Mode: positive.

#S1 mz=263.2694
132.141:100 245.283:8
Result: Ion formula probably C14H35N2O2+. This scan alone may not settle the call. Some main peaks are unassigned, so the spectrum may be mixed. Retention 25.4 min.

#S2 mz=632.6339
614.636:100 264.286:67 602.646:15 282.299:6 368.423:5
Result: Composition C42H82NO2+; not identified further. This scan alone may not settle the call. Some main peaks are unassigned, so the spectrum may be mixed. Retention 25.4 min.

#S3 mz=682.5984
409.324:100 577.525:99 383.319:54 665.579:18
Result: Ion formula probably C41H80NO6+. Some main peaks are unassigned, so the spectrum may be mixed. Retention 24.8 min.

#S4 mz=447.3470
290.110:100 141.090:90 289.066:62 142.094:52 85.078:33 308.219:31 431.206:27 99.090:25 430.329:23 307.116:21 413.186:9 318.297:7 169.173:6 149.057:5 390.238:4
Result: Ion formula probably C28H47O4+. Some main peaks are unassigned, so the spectrum may be mixed. Retention 25.7 min.

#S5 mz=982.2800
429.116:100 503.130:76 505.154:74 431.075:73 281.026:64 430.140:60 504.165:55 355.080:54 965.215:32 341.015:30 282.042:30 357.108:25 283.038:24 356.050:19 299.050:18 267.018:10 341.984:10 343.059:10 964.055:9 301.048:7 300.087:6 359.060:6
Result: Ion formula probably C43H52NO25+. This scan alone may not settle the call. Retention 24.7 min.

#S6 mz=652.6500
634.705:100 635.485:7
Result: Ion formula probably C42H84NO3+. What was isolated is the M+2 isotope of that ion. Retention 25.4 min.

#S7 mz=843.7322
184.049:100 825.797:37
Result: Ion formula probably C49H100N2O6P+. This scan alone may not settle the call. Retention 25.2 min.

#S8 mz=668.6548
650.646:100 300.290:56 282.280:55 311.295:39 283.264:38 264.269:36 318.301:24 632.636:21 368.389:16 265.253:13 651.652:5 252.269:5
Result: Precursor loses H2O to 650.646, 2 H2O to 632.636. Assigned ions: 650.646 C42H84NO3+, 311.295 C20H39O2+, 300.290 C18H38NO2+, 282.280 C18H36NO+. Likely the lipid Cer 42:0;O3 (C42H85NO4, [M+H]+). Retention 24.9 min.

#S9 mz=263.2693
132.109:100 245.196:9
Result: Ion formula probably C14H35N2O2+. This scan alone may not settle the call. Some main peaks are unassigned, so the spectrum may be mixed. Retention 25.1 min.

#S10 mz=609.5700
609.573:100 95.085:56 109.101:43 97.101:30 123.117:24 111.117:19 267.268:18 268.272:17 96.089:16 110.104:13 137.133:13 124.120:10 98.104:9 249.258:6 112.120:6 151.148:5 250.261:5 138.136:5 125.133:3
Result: By mass alone: 109.101 C8H13+, 97.101 C7H13+, 95.085 C7H11+. Ranked ion formulas (unconfirmed): C41H73N2O+, score 0.13. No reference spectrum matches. Retention 25.1 min.

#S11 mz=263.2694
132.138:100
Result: Ion formula probably C14H35N2O2+. Retention 25.8 min.

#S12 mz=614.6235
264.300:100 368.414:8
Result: Composition C42H80NO+; not identified further. This scan alone may not settle the call. Some main peaks are unassigned, so the spectrum may be mixed. Retention 25.4 min.

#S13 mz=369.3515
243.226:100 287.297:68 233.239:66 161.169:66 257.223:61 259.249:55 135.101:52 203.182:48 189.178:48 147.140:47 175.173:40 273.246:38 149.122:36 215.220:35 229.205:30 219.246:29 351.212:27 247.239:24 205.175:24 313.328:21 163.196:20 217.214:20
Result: Composition C27H45+; not identified further. This scan alone may not settle the call. Some main peaks are unassigned, so the spectrum may be mixed. Retention 25.3 min.

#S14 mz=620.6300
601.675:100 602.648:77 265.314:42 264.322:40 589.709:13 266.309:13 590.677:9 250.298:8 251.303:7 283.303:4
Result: Likely inorganic or metal-containing ion. This scan alone may not settle the call. Retention 25.0 min.

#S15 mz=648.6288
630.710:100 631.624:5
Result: Ion formula probably C42H82NO3+. Some main peaks are unassigned, so the spectrum may be mixed. Retention 24.6 min.

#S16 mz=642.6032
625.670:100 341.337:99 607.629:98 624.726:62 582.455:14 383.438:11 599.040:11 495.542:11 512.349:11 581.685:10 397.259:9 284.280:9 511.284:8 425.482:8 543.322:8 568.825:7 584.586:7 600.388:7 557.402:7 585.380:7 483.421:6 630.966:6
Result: Ion formula probably C39H80NO5+. Some main peaks are unassigned, so the spectrum may be mixed. Retention 25.1 min.

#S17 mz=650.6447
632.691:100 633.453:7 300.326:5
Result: Composition C42H84NO3+; not identified further. This scan alone may not settle the call. Some main peaks are unassigned, so the spectrum may be mixed. Retention 25.5 min.

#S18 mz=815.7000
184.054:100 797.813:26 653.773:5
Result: Ion formula probably C47H96N2O6P+. Some main peaks are unassigned, so the spectrum may be mixed. Retention 24.7 min.

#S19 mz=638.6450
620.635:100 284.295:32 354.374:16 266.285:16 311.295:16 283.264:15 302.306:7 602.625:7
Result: Precursor loses H2O to 620.635. Fragments: 620.635 C41H82NO2+, 354.374 C23H48NO+, 311.295 C20H39O2+, 284.295 C18H38NO+, 283.264 C18H35O2+, 266.285 C18H36N+. Likely the lipid Cer 41:0;O2 (C41H83NO3, [M+H]+). Retention 25.3 min.

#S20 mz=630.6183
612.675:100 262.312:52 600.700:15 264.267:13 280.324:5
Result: Ion formula probably C42H80NO2+. This scan alone may not settle the call. Some main peaks are unassigned, so the spectrum may be mixed. Retention 24.6 min.

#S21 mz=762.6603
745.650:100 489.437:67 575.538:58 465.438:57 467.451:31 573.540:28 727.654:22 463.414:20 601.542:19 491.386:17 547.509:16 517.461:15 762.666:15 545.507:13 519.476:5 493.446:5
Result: Composition C47H88NO6+; not identified further. This scan alone may not settle the call. Retention 25.6 min.

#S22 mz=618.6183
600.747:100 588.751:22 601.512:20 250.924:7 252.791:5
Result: Composition C41H80NO2+; not identified further. This scan alone may not settle the call. Some main peaks are unassigned, so the spectrum may be mixed. Retention 24.9 min.

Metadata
Mass spectrometer: LTQ Velos ETD
Run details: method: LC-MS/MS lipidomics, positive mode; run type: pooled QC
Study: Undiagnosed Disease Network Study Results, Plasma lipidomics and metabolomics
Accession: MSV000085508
